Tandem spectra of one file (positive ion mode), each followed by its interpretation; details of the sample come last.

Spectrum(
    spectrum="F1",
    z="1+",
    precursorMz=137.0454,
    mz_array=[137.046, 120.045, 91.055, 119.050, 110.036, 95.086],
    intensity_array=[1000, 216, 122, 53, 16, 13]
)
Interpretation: No annotation. Retention 205 s.

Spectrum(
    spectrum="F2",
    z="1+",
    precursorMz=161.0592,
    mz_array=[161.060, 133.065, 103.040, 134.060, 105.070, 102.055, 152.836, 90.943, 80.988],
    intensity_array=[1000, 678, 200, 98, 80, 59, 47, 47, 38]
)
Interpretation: By mass alone: 105.070 C8H9+. Retention 210 s.

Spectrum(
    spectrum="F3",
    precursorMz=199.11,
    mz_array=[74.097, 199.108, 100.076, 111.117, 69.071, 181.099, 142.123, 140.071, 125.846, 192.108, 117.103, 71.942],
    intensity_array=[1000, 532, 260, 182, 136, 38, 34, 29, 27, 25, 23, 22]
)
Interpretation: By mass alone: 111.117 C8H15+, 100.076 C5H10NO+, 74.097 C4H12N+, 69.071 C5H9+. Retention 210 s.

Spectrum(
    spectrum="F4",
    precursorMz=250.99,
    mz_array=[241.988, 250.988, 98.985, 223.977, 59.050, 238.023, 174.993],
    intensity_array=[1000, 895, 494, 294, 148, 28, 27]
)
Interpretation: Likely inorganic or metal-containing ion. (p = 0.80). Retention 205 s.

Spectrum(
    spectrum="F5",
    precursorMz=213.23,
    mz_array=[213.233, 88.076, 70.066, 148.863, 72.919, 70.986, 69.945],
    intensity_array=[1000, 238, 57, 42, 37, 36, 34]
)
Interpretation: Not annotated. Retention 211 s.

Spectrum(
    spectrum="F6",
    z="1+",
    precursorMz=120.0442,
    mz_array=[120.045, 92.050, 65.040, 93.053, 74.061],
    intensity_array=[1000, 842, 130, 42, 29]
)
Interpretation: By mass alone: 92.050 C6H6N+, 65.040 C5H5+. Retention 201 s.

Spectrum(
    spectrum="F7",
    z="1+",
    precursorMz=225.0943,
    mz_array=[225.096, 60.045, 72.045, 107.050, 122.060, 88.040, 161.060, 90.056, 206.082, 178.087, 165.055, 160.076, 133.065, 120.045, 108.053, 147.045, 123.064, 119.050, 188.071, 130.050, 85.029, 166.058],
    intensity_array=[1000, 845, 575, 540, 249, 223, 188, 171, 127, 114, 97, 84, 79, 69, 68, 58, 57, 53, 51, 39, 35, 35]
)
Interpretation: Ion formula C11H14NO4+; adduct and structure open. The selected precursor is its M+1 isotope peak. (p = 0.91). Retention 208 s.

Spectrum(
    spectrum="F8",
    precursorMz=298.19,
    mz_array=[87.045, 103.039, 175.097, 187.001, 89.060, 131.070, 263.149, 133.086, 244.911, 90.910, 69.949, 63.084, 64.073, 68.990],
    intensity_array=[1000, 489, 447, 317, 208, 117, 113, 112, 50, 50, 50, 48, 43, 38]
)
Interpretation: By mass alone: 89.060 C4H9O2+, 87.045 C4H7O2+. Retention 209 s.

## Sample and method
Species: Microbacterium_sp
Acquired on: Q Exactive
Preparation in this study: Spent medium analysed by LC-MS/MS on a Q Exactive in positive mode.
This injection: material: spent medium; method: Q Exactive, positive mode, LC-MS/MS; treatment: bacterial isolate incubation in plant exudates; strain: URHA0036
Dataset: Avena isolates exudates uptake
